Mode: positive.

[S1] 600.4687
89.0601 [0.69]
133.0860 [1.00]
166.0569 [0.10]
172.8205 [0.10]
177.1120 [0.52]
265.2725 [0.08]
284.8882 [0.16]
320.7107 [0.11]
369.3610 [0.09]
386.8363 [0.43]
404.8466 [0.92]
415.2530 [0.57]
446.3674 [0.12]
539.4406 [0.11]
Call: Likely Polidocanol, CCCCCCCCCCCCOCCOCCOCCOCCOCCOCCOCCOCCOCCO or a close isomer (C30H62O10, [M+NH4]+). Likely class: Organooxygen compounds.
Peak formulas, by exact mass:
m/z 89.0601 C4H9O2+
m/z 133.0860 C6H13O3+
m/z 177.1120 C8H17O4+
m/z 415.2530 C18H39O10+ loss of C12H27N
Structure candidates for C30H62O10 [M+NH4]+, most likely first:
Polidocanol, CCCCCCCCCCCCOCCOCCOCCOCCOCCOCCOCCOCCOCCO: 0.87
none of these: 0.13

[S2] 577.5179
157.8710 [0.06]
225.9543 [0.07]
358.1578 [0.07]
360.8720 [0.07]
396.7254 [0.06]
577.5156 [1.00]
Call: Reads as inorganic or metal-containing ion.

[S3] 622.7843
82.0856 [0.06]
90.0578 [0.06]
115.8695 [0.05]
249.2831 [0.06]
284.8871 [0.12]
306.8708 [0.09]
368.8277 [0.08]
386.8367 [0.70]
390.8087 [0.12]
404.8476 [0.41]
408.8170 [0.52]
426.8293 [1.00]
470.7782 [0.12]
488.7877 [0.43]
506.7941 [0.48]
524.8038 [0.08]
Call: Reads as inorganic or metal-containing ion.

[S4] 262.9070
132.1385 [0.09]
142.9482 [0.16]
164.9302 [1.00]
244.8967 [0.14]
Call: Reads as inorganic or metal-containing ion.

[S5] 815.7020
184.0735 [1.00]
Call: Ion C47H96N2O6P+, likely [M+H]+ of C47H95N2O6P; structure open.
Peak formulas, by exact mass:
m/z 184.0735 C5H15NO4P+

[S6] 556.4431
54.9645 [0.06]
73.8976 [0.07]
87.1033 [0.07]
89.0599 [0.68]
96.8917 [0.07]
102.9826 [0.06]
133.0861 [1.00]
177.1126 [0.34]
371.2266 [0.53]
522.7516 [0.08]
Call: Likely Octaethylene glycol monododecyl ether, CCCCCCCCCCCCOCCOCCOCCOCCOCCOCCOCCOCCO or a close isomer (C28H58O9, [M+NH4]+). Likely class: Organooxygen compounds.
Peak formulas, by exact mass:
m/z 89.0599 C4H9O2+
m/z 133.0861 C6H13O3+
m/z 177.1126 C8H17O4+
m/z 371.2266 C16H35O9+ loss of C12H27N
Structure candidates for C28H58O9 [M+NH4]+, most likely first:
Octaethylene glycol monododecyl ether, CCCCCCCCCCCCOCCOCCOCCOCCOCCOCCOCCOCCO: 0.74
none of these: 0.26

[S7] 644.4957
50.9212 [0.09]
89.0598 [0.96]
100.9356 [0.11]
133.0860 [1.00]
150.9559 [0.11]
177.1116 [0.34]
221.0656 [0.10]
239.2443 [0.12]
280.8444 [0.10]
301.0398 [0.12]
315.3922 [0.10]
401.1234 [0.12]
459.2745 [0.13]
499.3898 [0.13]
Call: Best ion formula, uncertain: C32H70NO11+. The call may need more than this one scan.
Peak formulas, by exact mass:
m/z 89.0598 C4H9O2+
m/z 133.0860 C6H13O3+
m/z 177.1116 C8H17O4+
m/z 221.0656 C8H13O7+
Structure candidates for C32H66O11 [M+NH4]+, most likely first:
CCCCCCCCCCCCOCCOCCOCCOCCOCCOCCOCCOCCOCCOCCO: 0.31
none of these: 0.69

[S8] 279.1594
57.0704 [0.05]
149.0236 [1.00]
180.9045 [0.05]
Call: Tentatively Dibutyl phthalate, CCCCOC(=O)c1ccccc1C(=O)OCCCC or a related isomer (C16H22O4, [M+H]+). Likely class: Benzene and substituted derivatives.
Peak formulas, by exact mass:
m/z 57.0704 C4H9+
m/z 149.0236 C8H5O3+ loss of C8H18O
Structure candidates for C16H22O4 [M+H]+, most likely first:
Dibutyl phthalate, CCCCOC(=O)c1ccccc1C(=O)OCCCC: 0.67
Diisobutyl phthalate, CC(C)COC(=O)c1ccccc1C(=O)OCC(C)C: 0.09
none of these: 0.24

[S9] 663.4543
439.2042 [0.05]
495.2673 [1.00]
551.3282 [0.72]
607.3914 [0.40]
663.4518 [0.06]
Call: Likely Tris(2,4-di-tert-butylphenyl)phosphate, CC(C)(C)c1ccc(OP(=O)(Oc2ccc(C(C)(C)C)cc2C(C)(C)C)Oc2ccc(C(C)(C)C)cc2C(C)(C)C)c(C(C)(C)C)c1 (C42H63O4P, [M+H]+). Likely class: Organic phosphoric acids and derivatives.
Peak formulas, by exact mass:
m/z 439.2042 C26H32O4P+
m/z 495.2673 C30H40O4P+ loss of C12H24
m/z 551.3282 C34H48O4P+ loss of C8H16
m/z 607.3914 C38H56O4P+ loss of C4H8
m/z 663.4518 C42H64O4P+ (precursor)
Structure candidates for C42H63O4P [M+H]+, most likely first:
Tris(2,4-di-tert-butylphenyl)phosphate, CC(C)(C)c1ccc(OP(=O)(Oc2ccc(C(C)(C)C)cc2C(C)(C)C)Oc2ccc(C(C)(C)C)cc2C(C)(C)C)c(C(C)(C)C)c1: 0.80
tris(3,5-ditert-butylphenyl) phosphate, CC(C)(C)c1cc(OP(=O)(Oc2cc(C(C)(C)C)cc(C(C)(C)C)c2)Oc2cc(C(C)(C)C)cc(C(C)(C)C)c2)cc(C(C)(C)C)c1: 0.04
none of these: 0.16

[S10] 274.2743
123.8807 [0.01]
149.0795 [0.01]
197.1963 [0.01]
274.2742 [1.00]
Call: Best ion formula, uncertain: C16H36NO2+.

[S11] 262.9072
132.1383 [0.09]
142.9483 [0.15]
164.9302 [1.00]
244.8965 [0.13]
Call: Reads as inorganic or metal-containing ion.

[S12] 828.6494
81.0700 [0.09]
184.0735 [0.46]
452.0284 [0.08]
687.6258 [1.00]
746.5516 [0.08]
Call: Composition C47H91NO8P+; not identified further. This scan alone may not settle the call.

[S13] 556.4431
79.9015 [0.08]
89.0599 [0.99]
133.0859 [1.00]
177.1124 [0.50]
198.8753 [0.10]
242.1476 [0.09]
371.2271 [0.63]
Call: Likely Octaethylene glycol monododecyl ether, CCCCCCCCCCCCOCCOCCOCCOCCOCCOCCOCCOCCO or a close isomer (C28H58O9, [M+NH4]+). Likely class: Organooxygen compounds.
Peak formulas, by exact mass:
m/z 89.0599 C4H9O2+
m/z 133.0859 C6H13O3+
m/z 177.1124 C8H17O4+
m/z 371.2271 C16H35O9+ loss of C12H27N
Structure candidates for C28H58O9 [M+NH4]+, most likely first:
Octaethylene glycol monododecyl ether, CCCCCCCCCCCCOCCOCCOCCOCCOCCOCCOCCOCCO: 0.75
none of these: 0.25

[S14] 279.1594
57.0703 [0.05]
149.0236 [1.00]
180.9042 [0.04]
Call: Tentatively Dibutyl phthalate, CCCCOC(=O)c1ccccc1C(=O)OCCCC or a related isomer (C16H22O4, [M+H]+). Likely class: Benzene and substituted derivatives.
Peak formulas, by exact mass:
m/z 57.0703 C4H9+
m/z 149.0236 C8H5O3+ loss of C8H18O
Structure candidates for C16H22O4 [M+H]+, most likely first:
Dibutyl phthalate, CCCCOC(=O)c1ccccc1C(=O)OCCCC: 0.41
Octyl hydrogen phthalate, CCCCCCCCOC(=O)c1ccccc1C(=O)O: 0.12
Diisobutyl phthalate, CC(C)COC(=O)c1ccccc1C(=O)OCC(C)C: 0.08
Butyl isobutyl phthalate, CCCCOC(=O)c1ccccc1C(=O)OCC(C)C: 0.07
none of these: 0.32

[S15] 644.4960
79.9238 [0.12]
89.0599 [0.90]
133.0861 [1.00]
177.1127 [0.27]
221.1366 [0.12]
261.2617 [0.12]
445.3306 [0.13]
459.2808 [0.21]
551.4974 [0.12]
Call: Ion C32H70NO11+, likely [M+NH4]+ of C32H66O11; structure open.
Peak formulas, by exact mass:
m/z 89.0599 C4H9O2+
m/z 133.0861 C6H13O3+
m/z 177.1127 C8H17O4+
m/z 459.2808 C20H43O11+ loss of C12H27N
Structure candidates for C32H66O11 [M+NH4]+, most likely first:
CCCCCCCCCCCCOCCOCCOCCOCCOCCOCCOCCOCCOCCOCCO: 0.37
CC(C)CC(C)CC(CC(C)C)OCCOCCOCCOCCOCCOCCOCCOCCOCCOCCO: 0.06
CCCCCCCCCCC(C)OCCOCCOCCOCCOCCOCCOCCOCCOCCOCCO (in silico): 0.04
none of these: 0.53

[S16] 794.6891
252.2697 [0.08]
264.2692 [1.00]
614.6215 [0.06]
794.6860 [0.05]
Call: Ion C48H92NO7+, likely [M+H-H2O]+ of C48H93NO8; structure open.
Peak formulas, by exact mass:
m/z 252.2697 C17H34N+
m/z 264.2692 C18H34N+
m/z 614.6215 C42H80NO+ loss of C6H12O6
m/z 794.6860 C48H92NO7+ (precursor)

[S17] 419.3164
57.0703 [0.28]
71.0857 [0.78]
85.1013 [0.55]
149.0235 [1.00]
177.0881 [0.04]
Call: Tentative formulas, best first: C26H43O4+ (75% of fragment height). The first would be C26H42O4 as [M+H]+. Assuming C26H43O4+: peaks explained: 149.0235 C8H5O3+, 85.1013 C6H13+, 71.0857 C5H11+, 57.0703 C4H9+. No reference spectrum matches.

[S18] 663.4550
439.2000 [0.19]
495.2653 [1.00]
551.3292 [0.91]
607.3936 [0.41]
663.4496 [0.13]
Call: Likely Tris(2,4-di-tert-butylphenyl)phosphate, CC(C)(C)c1ccc(OP(=O)(Oc2ccc(C(C)(C)C)cc2C(C)(C)C)Oc2ccc(C(C)(C)C)cc2C(C)(C)C)c(C(C)(C)C)c1 (C42H63O4P, [M+H]+). Likely class: Organic phosphoric acids and derivatives.
Peak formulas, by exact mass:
m/z 495.2653 C30H40O4P+ loss of C12H24
m/z 551.3292 C34H48O4P+ loss of C8H16
m/z 607.3936 C38H56O4P+ loss of C4H8
m/z 663.4496 C42H64O4P+ (precursor)
Structure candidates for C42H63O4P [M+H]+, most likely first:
Tris(2,4-di-tert-butylphenyl)phosphate, CC(C)(C)c1ccc(OP(=O)(Oc2ccc(C(C)(C)C)cc2C(C)(C)C)Oc2ccc(C(C)(C)C)cc2C(C)(C)C)c(C(C)(C)C)c1: 0.80
tris(3,5-ditert-butylphenyl) phosphate, CC(C)(C)c1cc(OP(=O)(Oc2cc(C(C)(C)C)cc(C(C)(C)C)c2)Oc2cc(C(C)(C)C)cc(C(C)(C)C)c2)cc(C(C)(C)C)c1: 0.04
none of these: 0.16

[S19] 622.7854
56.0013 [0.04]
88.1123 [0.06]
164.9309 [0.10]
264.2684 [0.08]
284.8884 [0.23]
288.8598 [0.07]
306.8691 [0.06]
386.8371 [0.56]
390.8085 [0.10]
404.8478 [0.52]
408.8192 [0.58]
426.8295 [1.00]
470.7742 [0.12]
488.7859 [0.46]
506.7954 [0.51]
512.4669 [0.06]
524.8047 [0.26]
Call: Reads as inorganic or metal-containing ion.

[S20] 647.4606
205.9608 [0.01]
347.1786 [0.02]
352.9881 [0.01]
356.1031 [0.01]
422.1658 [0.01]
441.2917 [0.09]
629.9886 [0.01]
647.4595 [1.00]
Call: [M+H]+ of C42H63O3P; best candidate, uncertain: Irgafos 168, CC(C)(C)c1ccc(OP(Oc2ccc(C(C)(C)C)cc2C(C)(C)C)Oc2ccc(C(C)(C)C)cc2C(C)(C)C)c(C(C)(C)C)c1.
Structure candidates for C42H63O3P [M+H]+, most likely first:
Irgafos 168, CC(C)(C)c1ccc(OP(Oc2ccc(C(C)(C)C)cc2C(C)(C)C)Oc2ccc(C(C)(C)C)cc2C(C)(C)C)c(C(C)(C)C)c1: 0.51
tris(2,5-dibutylphenyl) phosphite, CCCCc1ccc(CCCC)c(OP(Oc2cc(CCCC)ccc2CCCC)Oc2cc(CCCC)ccc2CCCC)c1: 0.08
tris(2,4-dibutylphenyl) phosphite, CCCCc1ccc(OP(Oc2ccc(CCCC)cc2CCCC)Oc2ccc(CCCC)cc2CCCC)c(CCCC)c1: 0.05
none of these: 0.36

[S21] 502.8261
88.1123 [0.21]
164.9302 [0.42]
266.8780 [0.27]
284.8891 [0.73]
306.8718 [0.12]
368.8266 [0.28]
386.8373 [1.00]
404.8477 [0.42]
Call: Reads as inorganic or metal-containing ion.

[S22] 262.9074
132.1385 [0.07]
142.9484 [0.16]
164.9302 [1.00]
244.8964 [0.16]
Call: Reads as inorganic or metal-containing ion.

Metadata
Organism: Homo sapiens
Instrument: Thermo Q Exactive Orbitrap
Strain: 22Rv1
Genotype: THEM6 knockout 1 (CRISPR)
Extract: butanol-methanol 1:1
Material: prostate cancer cells
Run details: condition: 22rv1_T6_KO1; chromatography: Reversed phase; Acquity CSH C18 (100 x 2.1mm, 1.7um)
Dataset: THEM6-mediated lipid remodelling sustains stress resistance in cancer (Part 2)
